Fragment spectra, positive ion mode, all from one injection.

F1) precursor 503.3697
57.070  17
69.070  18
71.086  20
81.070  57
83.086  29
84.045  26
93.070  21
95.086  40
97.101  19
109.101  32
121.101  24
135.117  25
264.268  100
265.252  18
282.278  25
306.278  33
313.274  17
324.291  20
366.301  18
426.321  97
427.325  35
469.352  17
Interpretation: Tentative composition C26H51N2O7+. This ion alone may not settle the call. Retention time: 344 s.

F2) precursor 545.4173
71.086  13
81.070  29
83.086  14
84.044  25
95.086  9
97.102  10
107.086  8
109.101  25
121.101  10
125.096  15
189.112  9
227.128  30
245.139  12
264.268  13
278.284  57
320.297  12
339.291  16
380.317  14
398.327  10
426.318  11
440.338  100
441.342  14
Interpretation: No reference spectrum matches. Formula candidates: C29H57N2O7+, score 0.14. Low-mass fragments fit 109.101 C8H13+, 84.044 C4H6NO+, 83.086 C6H11+, 81.070 C6H9+, 71.086 C5H11+. Retention time: 348 s.

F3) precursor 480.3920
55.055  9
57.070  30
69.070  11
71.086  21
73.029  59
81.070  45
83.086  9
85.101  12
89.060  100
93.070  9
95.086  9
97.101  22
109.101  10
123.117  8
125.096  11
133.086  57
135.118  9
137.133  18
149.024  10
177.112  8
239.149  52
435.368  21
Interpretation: C25H54NO7+; most likely C25H50O7 as [M+NH4]+. No structure assigned. This scan alone may not settle the call. Retention time: 348 s.
Candidates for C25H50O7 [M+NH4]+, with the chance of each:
9% CCCCCCCCCCCCCCOCCOCCOCCOCCOCCOC=O (in silico)
4% CCCCCCCCCCCCCOCCOCCOCCOCCOCCOC(C)=O
87% none of these

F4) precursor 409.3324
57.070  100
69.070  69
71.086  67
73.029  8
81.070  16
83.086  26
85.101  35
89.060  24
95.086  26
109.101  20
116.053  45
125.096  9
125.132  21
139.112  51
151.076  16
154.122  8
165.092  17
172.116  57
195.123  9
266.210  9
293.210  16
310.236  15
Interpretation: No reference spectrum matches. Formula candidates: C25H45O4+, score 0.27. Low-mass fragments fit 95.086 C7H11+, 85.101 C6H13+, 71.086 C5H11+, 69.070 C5H9+, 57.070 C4H9+. Retention time: 348 s.

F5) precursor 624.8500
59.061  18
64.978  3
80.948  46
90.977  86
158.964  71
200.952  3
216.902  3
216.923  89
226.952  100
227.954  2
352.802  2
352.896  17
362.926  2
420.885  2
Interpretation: Likely inorganic or metal-containing ion. Retention time: 461 s.

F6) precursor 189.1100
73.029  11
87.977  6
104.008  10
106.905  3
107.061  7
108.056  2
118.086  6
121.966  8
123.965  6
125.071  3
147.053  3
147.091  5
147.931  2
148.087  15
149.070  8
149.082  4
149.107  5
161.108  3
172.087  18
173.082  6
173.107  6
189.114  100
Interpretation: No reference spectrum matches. No formula scored well. Low-mass fragments fit 118.086 C5H12NO2+, 107.061 C6H7N2+. Retention time: 461 s.

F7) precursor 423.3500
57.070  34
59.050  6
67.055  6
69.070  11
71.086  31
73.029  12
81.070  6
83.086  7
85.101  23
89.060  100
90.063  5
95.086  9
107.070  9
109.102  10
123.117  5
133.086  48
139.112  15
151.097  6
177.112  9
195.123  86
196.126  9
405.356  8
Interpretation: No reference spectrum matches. No formula scored well. Low-mass fragments fit 89.060 C4H9O2+, 85.101 C6H13+, 73.029 C3H5O2+, 71.086 C5H11+, 57.070 C4H9+. Retention time: 347 s.

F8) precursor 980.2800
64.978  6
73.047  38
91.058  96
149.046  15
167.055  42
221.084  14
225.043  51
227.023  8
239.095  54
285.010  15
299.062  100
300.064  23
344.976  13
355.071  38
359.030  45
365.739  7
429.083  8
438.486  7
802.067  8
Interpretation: Likely siloxane background ion. Retention time: 426 s.

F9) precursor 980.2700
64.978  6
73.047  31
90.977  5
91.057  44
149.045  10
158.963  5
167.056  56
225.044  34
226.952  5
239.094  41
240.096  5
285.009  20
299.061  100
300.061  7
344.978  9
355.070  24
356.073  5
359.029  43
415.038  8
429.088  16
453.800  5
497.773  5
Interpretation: Likely siloxane background ion. Retention time: 458 s.

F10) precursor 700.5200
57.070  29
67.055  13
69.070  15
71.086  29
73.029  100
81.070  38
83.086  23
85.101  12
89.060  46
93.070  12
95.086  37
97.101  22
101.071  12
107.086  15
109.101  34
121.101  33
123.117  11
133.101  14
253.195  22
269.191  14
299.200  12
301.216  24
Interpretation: C35H74NO12+; most likely C35H70O12 as [M+NH4]+. No structure assigned. This scan alone may not settle the call. Retention time: 345 s.
Candidates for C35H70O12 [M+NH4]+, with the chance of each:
9% CCCCCCCCCCCCOCCOCCOCCOCCOCCOCCOCCOCCOCCOCCC(=O)OCC
6% CCCCCCCCCCCCCOCCOCCOCCOCCOCCOCCOCCOCCOCCOCCC(=O)OC
85% none of these

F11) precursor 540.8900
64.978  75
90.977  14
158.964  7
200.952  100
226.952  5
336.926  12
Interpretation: Likely inorganic or metal-containing ion. Retention time: 462 s.

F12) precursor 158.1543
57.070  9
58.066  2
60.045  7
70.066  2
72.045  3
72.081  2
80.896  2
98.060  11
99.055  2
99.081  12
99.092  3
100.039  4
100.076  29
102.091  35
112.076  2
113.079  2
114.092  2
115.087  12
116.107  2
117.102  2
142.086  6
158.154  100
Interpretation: C9H20NO+; most likely C9H19NO as [M+H]+. No structure assigned. Retention time: 356 s.
Candidates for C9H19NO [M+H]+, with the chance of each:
8% N,N-dibutylformamide, CCCCN(C=O)CCCC
5% N-heptylacetamide, CCCCCCCNC(C)=O
5% 3-methyl-N-propylpentanamide, CCCNC(=O)CC(C)CC
82% none of these

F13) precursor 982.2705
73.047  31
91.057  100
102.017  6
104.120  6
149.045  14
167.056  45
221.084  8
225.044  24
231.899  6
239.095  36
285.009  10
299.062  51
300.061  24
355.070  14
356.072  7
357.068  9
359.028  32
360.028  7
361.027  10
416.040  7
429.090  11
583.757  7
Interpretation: Likely siloxane background ion. Retention time: 425 s.

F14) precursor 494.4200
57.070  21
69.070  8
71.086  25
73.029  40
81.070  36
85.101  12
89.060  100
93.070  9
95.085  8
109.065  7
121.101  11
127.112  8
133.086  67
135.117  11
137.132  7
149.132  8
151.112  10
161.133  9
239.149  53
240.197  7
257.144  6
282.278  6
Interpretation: Tentative composition C30H56NO4+. Retention time: 351 s.

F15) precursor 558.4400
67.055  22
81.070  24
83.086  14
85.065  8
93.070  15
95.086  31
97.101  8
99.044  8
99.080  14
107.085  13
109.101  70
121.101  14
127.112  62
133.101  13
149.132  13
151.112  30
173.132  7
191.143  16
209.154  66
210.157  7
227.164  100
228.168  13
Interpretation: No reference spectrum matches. No formula scored well. Low-mass fragments fit 109.101 C8H13+, 95.086 C7H11+, 93.070 C7H9+, 81.070 C6H9+, 67.055 C5H7+. Retention time: 346 s.

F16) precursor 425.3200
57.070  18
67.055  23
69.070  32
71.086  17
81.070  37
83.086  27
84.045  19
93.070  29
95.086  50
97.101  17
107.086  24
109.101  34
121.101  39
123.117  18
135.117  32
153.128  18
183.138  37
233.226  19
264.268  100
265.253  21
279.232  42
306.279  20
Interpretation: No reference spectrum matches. Formula candidates: C24H45N2O2S+, score 0.09. Low-mass fragments fit 121.101 C9H13+, 109.101 C8H13+, 95.086 C7H11+, 81.070 C6H9+, 69.070 C5H9+. Retention time: 342 s.

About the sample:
Instrument: Q Exactive
Run details: material: bedding; run type: medium control
Title: ONR RatStudy
